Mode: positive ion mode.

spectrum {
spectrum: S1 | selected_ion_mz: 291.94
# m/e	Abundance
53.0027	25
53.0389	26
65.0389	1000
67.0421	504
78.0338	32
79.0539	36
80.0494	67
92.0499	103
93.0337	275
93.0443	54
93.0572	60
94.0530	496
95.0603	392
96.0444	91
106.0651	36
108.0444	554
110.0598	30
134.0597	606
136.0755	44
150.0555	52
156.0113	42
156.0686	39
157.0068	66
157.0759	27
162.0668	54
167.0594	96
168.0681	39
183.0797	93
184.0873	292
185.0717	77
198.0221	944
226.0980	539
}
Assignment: Small ions: 80.0494 C5H6N+, 65.0389 C5H5+. Eluted at 4.3 min.

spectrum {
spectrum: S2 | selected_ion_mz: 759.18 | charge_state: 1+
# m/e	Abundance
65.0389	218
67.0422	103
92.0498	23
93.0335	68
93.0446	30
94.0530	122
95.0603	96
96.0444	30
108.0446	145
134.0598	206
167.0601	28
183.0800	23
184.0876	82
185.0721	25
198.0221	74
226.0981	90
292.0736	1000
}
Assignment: Small ions: 108.0446 C6H6NO+, 95.0603 C5H7N2+, 93.0335 C6H5O+, 65.0389 C5H5+. Eluted at 4.4 min.

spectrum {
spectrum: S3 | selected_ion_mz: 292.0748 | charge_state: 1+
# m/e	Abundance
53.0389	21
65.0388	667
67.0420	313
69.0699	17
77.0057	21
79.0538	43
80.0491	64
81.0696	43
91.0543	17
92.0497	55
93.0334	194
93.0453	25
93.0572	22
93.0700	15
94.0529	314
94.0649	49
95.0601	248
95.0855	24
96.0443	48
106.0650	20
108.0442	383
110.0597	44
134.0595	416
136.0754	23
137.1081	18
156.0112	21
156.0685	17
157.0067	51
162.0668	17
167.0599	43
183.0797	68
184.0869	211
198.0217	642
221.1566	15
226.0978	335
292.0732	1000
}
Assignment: Small ions: 110.0597 C6H8NO+, 108.0442 C6H6NO+, 96.0443 C5H6NO+, 95.0601 C5H7N2+, 94.0649 C6H8N+, 93.0334 C6H5O+, 92.0497 C6H6N+, 81.0696 C6H9+, 80.0491 C5H6N+, 79.0538 C6H7+, 65.0388 C5H5+. Eluted at 4.2 min.

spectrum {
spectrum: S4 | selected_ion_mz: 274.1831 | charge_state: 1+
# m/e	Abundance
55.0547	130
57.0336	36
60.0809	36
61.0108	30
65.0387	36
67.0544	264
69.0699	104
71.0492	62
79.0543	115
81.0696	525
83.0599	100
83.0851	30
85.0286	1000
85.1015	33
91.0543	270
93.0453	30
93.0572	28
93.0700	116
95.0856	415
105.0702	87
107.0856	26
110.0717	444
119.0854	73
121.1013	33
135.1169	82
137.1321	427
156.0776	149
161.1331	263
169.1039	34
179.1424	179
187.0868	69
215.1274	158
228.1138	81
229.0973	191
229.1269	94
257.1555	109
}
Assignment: Small ions: 137.1321 C10H17+, 95.0856 C7H11+, 85.0286 C4H5O2+, 81.0696 C6H9+, 71.0492 C4H7O+, 69.0699 C5H9+, 67.0544 C5H7+. Eluted at 4.4 min.

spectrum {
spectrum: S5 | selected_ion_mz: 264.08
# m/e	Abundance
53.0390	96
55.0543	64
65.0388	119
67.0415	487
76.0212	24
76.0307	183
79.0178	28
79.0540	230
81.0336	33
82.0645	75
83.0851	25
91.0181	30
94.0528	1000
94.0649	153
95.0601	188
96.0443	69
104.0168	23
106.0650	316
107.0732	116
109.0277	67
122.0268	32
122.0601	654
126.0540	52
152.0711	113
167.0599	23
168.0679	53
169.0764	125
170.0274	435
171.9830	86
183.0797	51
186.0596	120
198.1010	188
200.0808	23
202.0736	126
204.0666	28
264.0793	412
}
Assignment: Small ions: 169.0764 C11H9N2+, 122.0601 C7H8NO+, 106.0650 C7H8N+, 96.0443 C5H6NO+, 95.0601 C5H7N2+, 94.0649 C6H8N+, 79.0540 C6H7+, 65.0388 C5H5+, 55.0543 C4H7+, 53.0390 C4H5+. Eluted at 4.2 min.

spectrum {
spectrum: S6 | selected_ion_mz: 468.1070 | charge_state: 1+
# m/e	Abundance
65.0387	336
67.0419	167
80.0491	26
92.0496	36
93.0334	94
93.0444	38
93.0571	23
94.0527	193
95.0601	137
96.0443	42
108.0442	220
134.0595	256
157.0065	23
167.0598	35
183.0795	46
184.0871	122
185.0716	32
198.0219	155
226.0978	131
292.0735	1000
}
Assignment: Small ions: 108.0442 C6H6NO+, 95.0601 C5H7N2+, 93.0334 C6H5O+, 65.0387 C5H5+. Eluted at 4.4 min.

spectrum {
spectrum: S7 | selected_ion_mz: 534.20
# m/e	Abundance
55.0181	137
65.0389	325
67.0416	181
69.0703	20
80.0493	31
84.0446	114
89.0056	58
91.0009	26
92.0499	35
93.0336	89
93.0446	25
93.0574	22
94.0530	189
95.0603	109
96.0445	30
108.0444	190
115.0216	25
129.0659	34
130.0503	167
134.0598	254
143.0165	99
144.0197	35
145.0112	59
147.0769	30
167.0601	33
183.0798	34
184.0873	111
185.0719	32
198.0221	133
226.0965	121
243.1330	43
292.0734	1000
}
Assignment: Small ions: 134.0598 C8H8NO+, 130.0503 C5H8NO3+, 108.0444 C6H6NO+, 95.0603 C5H7N2+, 93.0336 C6H5O+, 84.0446 C4H6NO+, 65.0389 C5H5+, 55.0181 C3H3O+. Eluted at 4.3 min.

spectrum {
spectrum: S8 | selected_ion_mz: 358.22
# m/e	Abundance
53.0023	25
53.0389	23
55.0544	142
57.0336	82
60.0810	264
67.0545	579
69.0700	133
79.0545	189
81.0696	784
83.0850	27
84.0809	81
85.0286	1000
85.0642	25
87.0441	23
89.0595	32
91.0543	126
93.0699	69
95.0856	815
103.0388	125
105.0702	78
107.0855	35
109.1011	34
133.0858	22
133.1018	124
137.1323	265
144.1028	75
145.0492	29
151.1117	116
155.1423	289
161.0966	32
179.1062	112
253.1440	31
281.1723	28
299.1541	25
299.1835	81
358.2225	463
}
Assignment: Small ions: 151.1117 C10H15O+, 137.1323 C10H17+, 105.0702 C8H9+, 103.0388 C4H7O3+, 95.0856 C7H11+, 93.0699 C7H9+, 91.0543 C7H7+, 85.0286 C4H5O2+, 84.0809 C5H10N+, 81.0696 C6H9+, 79.0545 C6H7+, 69.0700 C5H9+, 67.0545 C5H7+, 60.0810 C3H10N+, 57.0336 C3H5O+, 55.0544 C4H7+. Eluted at 4.4 min.

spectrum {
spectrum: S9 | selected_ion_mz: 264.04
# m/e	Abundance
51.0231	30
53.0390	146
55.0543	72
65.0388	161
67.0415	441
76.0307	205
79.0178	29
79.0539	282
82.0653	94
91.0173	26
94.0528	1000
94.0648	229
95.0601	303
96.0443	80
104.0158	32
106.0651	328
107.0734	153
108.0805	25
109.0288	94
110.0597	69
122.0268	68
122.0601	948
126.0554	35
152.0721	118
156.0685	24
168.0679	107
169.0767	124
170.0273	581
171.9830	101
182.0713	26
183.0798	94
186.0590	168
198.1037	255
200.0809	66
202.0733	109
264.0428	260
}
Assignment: Small ions: 110.0597 C6H8NO+, 109.0288 C6H5O2+, 96.0443 C5H6NO+, 94.0648 C6H8N+, 82.0653 C5H8N+, 79.0539 C6H7+, 55.0543 C4H7+, 53.0390 C4H5+. Eluted at 4.3 min.

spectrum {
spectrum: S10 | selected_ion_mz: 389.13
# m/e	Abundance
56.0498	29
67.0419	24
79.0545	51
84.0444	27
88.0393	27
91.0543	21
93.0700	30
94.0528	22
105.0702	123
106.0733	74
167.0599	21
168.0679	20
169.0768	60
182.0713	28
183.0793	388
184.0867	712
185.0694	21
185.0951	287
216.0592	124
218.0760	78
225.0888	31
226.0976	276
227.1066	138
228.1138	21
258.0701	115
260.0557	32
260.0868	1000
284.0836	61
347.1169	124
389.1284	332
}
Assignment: Small ions: 105.0702 C8H9+, 79.0545 C6H7+. Eluted at 4.1 min.

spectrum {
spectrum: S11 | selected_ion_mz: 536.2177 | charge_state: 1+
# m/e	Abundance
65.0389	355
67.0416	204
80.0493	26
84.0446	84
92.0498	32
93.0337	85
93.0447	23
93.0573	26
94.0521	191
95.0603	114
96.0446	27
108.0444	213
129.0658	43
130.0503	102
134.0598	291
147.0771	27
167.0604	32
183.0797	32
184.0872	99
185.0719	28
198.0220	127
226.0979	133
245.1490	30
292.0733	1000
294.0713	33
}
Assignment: Small ions: 134.0598 C8H8NO+, 130.0503 C5H8NO3+, 108.0444 C6H6NO+, 95.0603 C5H7N2+, 93.0337 C6H5O+, 84.0446 C4H6NO+, 65.0389 C5H5+. Eluted at 4.3 min.

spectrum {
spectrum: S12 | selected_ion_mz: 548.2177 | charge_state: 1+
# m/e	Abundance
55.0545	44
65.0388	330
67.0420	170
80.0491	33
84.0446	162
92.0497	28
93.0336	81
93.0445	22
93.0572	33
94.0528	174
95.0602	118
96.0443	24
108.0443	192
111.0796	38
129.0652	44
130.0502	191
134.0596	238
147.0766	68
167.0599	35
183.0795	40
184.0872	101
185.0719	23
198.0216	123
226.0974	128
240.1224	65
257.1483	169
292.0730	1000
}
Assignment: Small ions: 147.0766 C5H11N2O3+, 130.0502 C5H8NO3+, 108.0443 C6H6NO+, 95.0602 C5H7N2+, 93.0336 C6H5O+, 84.0446 C4H6NO+, 65.0388 C5H5+. Eluted at 4.3 min.

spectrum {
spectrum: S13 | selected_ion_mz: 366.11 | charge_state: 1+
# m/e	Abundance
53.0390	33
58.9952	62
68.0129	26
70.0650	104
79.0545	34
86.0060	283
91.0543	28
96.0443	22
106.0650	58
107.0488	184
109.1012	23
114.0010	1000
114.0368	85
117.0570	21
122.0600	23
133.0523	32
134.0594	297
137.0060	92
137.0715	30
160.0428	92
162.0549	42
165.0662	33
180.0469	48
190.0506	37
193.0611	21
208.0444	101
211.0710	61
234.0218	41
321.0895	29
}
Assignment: Small ions: 107.0488 C7H7O+, 106.0650 C7H8N+, 70.0650 C4H8N+. Eluted at 4.4 min.

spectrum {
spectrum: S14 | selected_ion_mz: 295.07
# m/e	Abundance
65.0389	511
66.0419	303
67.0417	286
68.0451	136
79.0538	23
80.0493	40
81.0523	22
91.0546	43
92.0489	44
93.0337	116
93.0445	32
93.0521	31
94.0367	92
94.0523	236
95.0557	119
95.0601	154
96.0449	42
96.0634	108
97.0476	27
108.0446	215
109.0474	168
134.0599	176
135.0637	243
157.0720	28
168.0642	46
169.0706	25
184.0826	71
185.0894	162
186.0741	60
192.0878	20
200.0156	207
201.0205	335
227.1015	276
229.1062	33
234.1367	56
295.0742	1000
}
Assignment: Small ions: 108.0446 C6H6NO+, 95.0601 C5H7N2+, 93.0445 C5H5N2+, 93.0337 C6H5O+, 91.0546 C7H7+, 80.0493 C5H6N+, 65.0389 C5H5+. Eluted at 4.3 min.

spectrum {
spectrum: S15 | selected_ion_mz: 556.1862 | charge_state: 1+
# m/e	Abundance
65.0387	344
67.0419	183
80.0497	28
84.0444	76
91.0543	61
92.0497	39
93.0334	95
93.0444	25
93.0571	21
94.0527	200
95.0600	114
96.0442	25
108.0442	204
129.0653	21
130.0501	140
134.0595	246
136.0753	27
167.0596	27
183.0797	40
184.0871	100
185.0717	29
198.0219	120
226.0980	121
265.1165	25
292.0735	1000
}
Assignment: Small ions: 130.0501 C5H8NO3+, 108.0442 C6H6NO+, 95.0600 C5H7N2+, 93.0334 C6H5O+, 91.0543 C7H7+, 84.0444 C4H6NO+, 65.0387 C5H5+. Eluted at 4.3 min.

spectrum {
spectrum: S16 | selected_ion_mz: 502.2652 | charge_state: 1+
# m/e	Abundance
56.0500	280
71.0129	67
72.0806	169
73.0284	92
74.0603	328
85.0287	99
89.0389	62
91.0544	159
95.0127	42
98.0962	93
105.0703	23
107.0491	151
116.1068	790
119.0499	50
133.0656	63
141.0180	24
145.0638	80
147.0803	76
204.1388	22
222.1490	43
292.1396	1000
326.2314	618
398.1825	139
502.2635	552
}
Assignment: Small ions: 116.1068 C6H14NO+, 107.0491 C7H7O+, 98.0962 C6H12N+, 91.0544 C7H7+, 89.0389 C7H5+, 85.0287 C4H5O2+, 74.0603 C3H8NO+, 73.0284 C3H5O2+, 72.0806 C4H10N+, 71.0129 C3H3O2+. Eluted at 4.4 min.

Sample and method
Organism or sample type: Homo sapiens
Acquired on: Q Exactive
Study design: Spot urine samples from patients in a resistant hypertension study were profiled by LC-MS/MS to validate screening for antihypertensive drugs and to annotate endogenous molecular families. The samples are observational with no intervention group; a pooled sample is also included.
Material: urine
Clinical group: resistant hypertension patients
Smoking: NonSmoker
Method: pHILIC, Q Exactive, positive mode MS/MS
Extract: chloroform/methanol/water (1:3:1)
Study: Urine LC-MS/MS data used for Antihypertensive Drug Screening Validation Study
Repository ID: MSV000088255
